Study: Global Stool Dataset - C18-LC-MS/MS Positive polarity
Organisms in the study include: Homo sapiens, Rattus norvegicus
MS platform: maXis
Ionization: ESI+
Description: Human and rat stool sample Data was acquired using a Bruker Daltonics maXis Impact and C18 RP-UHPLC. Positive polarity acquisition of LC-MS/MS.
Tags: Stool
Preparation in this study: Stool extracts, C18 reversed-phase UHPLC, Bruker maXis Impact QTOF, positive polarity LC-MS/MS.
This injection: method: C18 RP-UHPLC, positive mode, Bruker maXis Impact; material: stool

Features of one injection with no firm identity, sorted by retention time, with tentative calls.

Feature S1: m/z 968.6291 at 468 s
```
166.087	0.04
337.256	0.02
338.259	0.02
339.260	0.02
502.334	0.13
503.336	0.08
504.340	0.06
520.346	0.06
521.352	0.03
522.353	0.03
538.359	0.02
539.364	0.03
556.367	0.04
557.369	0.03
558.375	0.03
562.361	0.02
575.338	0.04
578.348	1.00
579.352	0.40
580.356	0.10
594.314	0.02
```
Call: Ion formula probably C57H87NNaO10+. Another ion of the same compound would help confirm this.
Fragment ions: m/z 504.340 C31H47NNaO3+

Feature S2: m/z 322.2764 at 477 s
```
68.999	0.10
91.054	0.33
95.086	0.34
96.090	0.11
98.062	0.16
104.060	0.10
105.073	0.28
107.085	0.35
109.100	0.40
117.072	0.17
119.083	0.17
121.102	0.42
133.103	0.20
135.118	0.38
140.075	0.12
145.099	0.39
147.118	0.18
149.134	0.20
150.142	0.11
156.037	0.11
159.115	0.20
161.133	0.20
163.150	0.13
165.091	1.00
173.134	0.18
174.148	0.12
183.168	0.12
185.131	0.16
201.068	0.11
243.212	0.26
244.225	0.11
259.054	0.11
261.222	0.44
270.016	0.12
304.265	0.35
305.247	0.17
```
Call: Probably NAE 18:3, C20H35NO2, as [M+H]+.
Fragment ions: m/z 91.054 C7H7+; m/z 95.086 C7H11+; m/z 107.085 C8H11+; m/z 109.100 C8H13+; m/z 121.102 C9H13+; m/z 135.118 C10H15+; m/z 145.099 C11H13+; m/z 147.118 C11H15+; m/z 149.134 C11H17+; m/z 161.133 C12H17+; m/z 163.150 C12H19+; m/z 165.091 C10H13O2+; m/z 173.134 C13H17+; m/z 174.148 C9H20NO2+; m/z 243.212 C18H27+ (loss of C2H9NO2); m/z 244.225 C14H30NO2+ (loss of C6H6); m/z 261.222 C18H29O+ (loss of C2H7NO); m/z 304.265 C20H34NO+ (loss of H2O); m/z 305.247 C20H33O2+ (loss of NH3)

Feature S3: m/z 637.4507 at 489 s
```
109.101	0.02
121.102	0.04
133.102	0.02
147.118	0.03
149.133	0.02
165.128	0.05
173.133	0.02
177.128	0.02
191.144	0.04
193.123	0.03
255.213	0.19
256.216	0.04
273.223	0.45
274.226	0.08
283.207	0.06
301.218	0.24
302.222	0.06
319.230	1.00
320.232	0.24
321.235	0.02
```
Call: The ion is C40H61O6+. This scan alone may not settle the call.
Fragment ions: m/z 121.102 C9H13+; m/z 165.128 C11H17O+; m/z 255.213 C19H27+; m/z 273.223 C19H29O+; m/z 283.207 C20H27O+; m/z 301.218 C20H29O2+; m/z 319.230 C20H31O3+

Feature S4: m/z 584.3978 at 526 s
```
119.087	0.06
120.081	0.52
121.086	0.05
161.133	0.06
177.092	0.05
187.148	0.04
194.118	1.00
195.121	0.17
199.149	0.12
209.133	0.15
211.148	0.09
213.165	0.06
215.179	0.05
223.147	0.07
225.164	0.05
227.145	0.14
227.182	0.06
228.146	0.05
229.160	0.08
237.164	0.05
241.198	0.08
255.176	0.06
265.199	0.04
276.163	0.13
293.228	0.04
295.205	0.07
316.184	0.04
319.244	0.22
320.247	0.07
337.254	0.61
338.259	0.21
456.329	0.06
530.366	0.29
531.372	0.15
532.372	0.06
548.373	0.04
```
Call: Likely CCOC(=O)C(Cc1ccccc1)NC(=O)CCC(C)C1CCC2C3C(O)CC4CC(O)CCC4(C)C3CC(O)C12C (C35H53NO6, [M+H]+).
Fragment ions: m/z 119.087 C9H11+; m/z 120.081 C8H10N+ phenylalanine immonium; m/z 161.133 C12H17+; m/z 177.092 C11H13O2+; m/z 187.148 C14H19+; m/z 194.118 C11H16NO2+; m/z 199.149 C15H19+; m/z 209.133 C16H17+; m/z 211.148 C16H19+; m/z 213.165 C16H21+; m/z 215.179 C16H23+; m/z 223.147 C17H19+; m/z 225.164 C17H21+; m/z 227.145 C16H19O+; m/z 229.160 C16H21O+; m/z 237.164 C18H21+; m/z 241.198 C18H25+; m/z 255.176 C18H23O+; m/z 265.199 C13H29O5+; m/z 293.228 C22H29+; m/z 295.205 C21H27O+; m/z 319.244 C24H31+; m/z 337.254 C24H33O+; m/z 530.366 C35H48NO3+ (loss of 3 H2O); m/z 531.372 C32H51O6+ (loss of C3H3N); m/z 548.373 C35H50NO4+ (loss of 2 H2O)
Structure candidates for C35H53NO6 [M+H]+, most likely first: CCOC(=O)C(Cc1ccccc1)NC(=O)CCC(C)C1CCC2C3C(O)CC4CC(O)CCC4(C)C3CC(O)C12C: 70%; none of these: 30%

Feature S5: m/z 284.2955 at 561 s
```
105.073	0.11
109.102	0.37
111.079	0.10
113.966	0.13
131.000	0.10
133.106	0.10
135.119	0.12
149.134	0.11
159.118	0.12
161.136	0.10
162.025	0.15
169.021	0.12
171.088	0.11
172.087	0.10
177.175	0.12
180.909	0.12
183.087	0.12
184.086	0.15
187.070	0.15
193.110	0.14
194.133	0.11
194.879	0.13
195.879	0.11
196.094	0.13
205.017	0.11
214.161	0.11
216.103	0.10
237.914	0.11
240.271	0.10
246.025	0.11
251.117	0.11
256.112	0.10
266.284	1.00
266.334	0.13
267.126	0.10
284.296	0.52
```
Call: Ion formula probably C18H38NO+. Much of the strong signal is not assigned to this ion.

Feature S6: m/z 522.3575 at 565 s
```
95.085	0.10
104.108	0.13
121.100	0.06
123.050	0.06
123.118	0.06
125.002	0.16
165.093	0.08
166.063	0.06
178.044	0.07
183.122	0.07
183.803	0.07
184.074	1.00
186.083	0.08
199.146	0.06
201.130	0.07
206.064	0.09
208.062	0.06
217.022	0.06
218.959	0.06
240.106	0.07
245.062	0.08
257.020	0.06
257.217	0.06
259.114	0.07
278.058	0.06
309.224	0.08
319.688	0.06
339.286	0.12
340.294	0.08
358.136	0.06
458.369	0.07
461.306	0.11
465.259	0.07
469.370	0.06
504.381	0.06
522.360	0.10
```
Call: Ion formula probably C26H53NO7P+.
Fragment ions: m/z 95.085 C7H11+; m/z 104.108 C5H14NO+; m/z 121.100 C9H13+; m/z 123.118 C9H15+; m/z 165.093 C10H13O2+; m/z 166.063 C5H13NO3P+; m/z 199.146 C15H19+; m/z 208.062 C10H10NO4+; m/z 339.286 C21H39O3+; m/z 461.306 C24H46O6P+ (loss of C2H7NO); m/z 522.360 C26H53NO7P+ precursor

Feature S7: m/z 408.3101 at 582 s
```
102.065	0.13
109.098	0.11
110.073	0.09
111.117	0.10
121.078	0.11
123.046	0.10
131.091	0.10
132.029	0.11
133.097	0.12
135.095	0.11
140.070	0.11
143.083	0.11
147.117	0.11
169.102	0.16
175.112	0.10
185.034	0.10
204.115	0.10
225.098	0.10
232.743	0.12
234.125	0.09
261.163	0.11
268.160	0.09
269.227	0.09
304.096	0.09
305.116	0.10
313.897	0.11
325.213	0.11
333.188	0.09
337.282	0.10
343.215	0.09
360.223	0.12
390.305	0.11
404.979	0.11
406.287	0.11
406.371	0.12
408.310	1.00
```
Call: Ion formula probably C24H42NO4+.

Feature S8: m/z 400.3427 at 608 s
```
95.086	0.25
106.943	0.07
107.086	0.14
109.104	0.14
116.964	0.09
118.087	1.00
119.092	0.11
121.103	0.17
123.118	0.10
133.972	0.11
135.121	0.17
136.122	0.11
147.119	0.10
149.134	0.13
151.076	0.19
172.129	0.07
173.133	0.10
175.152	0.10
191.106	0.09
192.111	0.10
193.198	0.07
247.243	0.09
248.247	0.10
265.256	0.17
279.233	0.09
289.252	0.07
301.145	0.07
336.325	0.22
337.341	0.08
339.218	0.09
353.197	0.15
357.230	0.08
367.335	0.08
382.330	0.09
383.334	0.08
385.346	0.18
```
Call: Ion formula probably C23H46NO4+.
Fragment ions: m/z 95.086 C7H11+; m/z 107.086 C8H11+; m/z 123.118 C9H15+; m/z 147.119 C11H15+; m/z 149.134 C11H17+; m/z 151.076 C9H11O2+; m/z 173.133 C13H17+; m/z 191.106 C12H15O2+; m/z 265.256 C18H33O+; m/z 289.252 C20H33O+; m/z 336.325 C22H42NO+ (loss of CH2O2 + H2O); m/z 382.330 C23H44NO3+ (loss of H2O)

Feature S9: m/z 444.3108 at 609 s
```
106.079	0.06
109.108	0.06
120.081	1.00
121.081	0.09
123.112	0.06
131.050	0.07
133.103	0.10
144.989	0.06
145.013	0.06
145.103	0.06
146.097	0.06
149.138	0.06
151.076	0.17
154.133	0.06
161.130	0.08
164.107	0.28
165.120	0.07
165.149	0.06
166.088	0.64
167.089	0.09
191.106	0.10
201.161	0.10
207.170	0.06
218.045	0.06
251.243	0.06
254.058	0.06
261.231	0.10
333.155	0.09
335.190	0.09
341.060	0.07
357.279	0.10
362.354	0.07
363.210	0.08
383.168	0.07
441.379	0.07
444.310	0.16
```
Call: Ion formula probably C27H42NO4+. Class: Carboxylic acids and derivatives.
Fragment ions: m/z 120.081 C8H10N+; m/z 131.050 C9H7O+; m/z 133.103 C10H13+; m/z 145.103 C11H13+; m/z 146.097 C10H12N+; m/z 151.076 C9H11O2+; m/z 164.107 C10H14NO+; m/z 166.088 C9H12NO2+; m/z 191.106 C12H15O2+; m/z 218.045 C11H8NO4+; m/z 357.279 C24H37O2+ (loss of C3H5NO2); m/z 444.310 C27H42NO4+ precursor

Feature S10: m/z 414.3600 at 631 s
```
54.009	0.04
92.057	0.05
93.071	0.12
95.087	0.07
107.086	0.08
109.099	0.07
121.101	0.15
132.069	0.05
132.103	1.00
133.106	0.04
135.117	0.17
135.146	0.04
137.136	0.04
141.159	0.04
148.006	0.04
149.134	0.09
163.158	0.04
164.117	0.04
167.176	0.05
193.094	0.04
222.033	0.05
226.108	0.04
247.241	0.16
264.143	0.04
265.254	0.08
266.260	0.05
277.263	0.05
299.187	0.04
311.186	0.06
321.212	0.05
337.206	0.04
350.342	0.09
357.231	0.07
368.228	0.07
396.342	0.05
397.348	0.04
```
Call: Ion formula probably C24H48NO4+.
Fragment ions: m/z 93.071 C7H9+; m/z 95.087 C7H11+; m/z 107.086 C8H11+; m/z 121.101 C9H13+; m/z 132.103 C6H14NO2+; m/z 135.117 C10H15+; m/z 149.134 C11H17+; m/z 265.254 C18H33O+; m/z 350.342 C23H44NO+ (loss of CH2O2 + H2O)

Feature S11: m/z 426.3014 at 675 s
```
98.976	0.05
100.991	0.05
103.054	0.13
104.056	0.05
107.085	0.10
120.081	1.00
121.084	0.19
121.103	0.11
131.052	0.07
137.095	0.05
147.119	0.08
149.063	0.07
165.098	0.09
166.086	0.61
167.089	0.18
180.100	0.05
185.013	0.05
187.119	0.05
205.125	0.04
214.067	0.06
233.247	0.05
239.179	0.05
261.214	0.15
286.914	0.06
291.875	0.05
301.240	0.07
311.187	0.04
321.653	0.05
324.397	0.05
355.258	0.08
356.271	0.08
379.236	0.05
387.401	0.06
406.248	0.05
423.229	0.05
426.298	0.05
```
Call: Probably FA 18:3 amide of phenylalanine, C27H39NO3, as [M+H]+.
Fragment ions: m/z 103.054 C8H7+; m/z 107.085 C8H11+; m/z 120.081 C8H10N+; m/z 121.103 C9H13+; m/z 137.095 C9H13O+; m/z 166.086 C9H12NO2+; m/z 180.100 C10H14NO2+; m/z 205.125 C13H17O2+; m/z 239.179 C18H23+; m/z 426.298 C27H40NO3+ precursor

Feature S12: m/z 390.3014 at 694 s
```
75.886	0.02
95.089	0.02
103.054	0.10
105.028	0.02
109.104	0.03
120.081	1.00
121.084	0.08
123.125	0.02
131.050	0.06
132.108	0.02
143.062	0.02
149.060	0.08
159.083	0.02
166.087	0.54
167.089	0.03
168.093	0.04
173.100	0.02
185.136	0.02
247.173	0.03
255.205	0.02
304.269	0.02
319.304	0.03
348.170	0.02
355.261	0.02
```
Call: [M+H]+ of C24H39NO3; probably Phe-C15:0, CCCCCCCCCCCCCCC(=O)NC(Cc1ccccc1)C(=O)O or a near isomer. Class: Carboxylic acids and derivatives.
Fragment ions: m/z 103.054 C8H7+; m/z 120.081 C8H10N+; m/z 131.050 C9H7O+; m/z 149.060 C9H9O2+; m/z 166.087 C9H12NO2+
Structure candidates for C24H39NO3 [M+H]+, most likely first: Phe-C15:0, CCCCCCCCCCCCCCC(=O)NC(Cc1ccccc1)C(=O)O: 82%; none of these: 18%

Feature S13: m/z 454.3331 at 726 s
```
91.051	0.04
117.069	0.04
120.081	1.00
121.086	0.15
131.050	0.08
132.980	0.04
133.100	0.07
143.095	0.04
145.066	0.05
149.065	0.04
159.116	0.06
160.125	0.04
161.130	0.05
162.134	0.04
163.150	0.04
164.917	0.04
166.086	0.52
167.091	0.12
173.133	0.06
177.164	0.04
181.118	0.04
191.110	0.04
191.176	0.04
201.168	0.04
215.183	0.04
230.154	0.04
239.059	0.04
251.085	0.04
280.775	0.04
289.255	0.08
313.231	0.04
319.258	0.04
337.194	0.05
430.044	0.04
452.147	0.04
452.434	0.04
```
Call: Likely formula C29H43NO3 ([M+H]+, ion C29H44NO3+). Class: Carboxylic acids and derivatives.
Fragment ions: m/z 120.081 C8H10N+; m/z 131.050 C9H7O+; m/z 133.100 C10H13+; m/z 145.066 C10H9O+; m/z 159.116 C12H15+; m/z 166.086 C9H12NO2+; m/z 173.133 C13H17+; m/z 177.164 C13H21+; m/z 230.154 C15H20NO+; m/z 289.255 C20H33O+

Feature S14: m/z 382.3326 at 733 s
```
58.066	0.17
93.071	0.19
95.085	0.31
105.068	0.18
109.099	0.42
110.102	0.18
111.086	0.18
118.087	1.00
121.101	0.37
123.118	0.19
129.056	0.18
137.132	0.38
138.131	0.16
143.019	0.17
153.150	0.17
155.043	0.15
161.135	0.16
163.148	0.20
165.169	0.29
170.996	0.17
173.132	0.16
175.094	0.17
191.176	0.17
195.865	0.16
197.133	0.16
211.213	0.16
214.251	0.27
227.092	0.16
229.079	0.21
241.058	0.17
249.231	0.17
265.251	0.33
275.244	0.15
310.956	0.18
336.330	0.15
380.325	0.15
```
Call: Tentatively the lipid FA 18:1 amide of valine (C23H43NO3, [M+H]+).

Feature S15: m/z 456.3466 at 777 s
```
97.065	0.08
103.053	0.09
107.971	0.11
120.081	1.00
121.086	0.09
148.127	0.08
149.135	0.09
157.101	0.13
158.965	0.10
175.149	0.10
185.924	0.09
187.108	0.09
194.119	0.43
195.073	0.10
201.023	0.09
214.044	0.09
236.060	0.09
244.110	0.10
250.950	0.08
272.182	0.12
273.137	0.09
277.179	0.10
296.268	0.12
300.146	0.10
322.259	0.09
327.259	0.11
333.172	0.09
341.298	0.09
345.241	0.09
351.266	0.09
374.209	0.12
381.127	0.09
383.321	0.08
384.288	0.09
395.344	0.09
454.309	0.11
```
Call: Ion formula probably C29H46NO3+.
Fragment ions: m/z 97.065 C6H9O+; m/z 103.053 C8H7+; m/z 120.081 C8H10N+; m/z 157.101 C12H13+; m/z 175.149 C13H19+; m/z 194.119 C11H16NO2+; m/z 277.179 C17H25O3+; m/z 345.241 C22H33O3+; m/z 351.266 C25H35O+; m/z 384.288 C25H38NO2+ (loss of C4H8O)

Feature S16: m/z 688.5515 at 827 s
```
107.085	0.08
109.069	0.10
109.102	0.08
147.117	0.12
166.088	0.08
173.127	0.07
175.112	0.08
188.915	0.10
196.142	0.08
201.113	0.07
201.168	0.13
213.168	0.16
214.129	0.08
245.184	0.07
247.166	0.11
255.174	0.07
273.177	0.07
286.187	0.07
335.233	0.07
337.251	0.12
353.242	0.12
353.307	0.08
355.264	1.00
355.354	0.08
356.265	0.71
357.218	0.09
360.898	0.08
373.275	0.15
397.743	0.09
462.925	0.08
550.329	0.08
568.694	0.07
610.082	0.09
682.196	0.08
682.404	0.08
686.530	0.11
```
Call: The ion is C42H74NO6+.
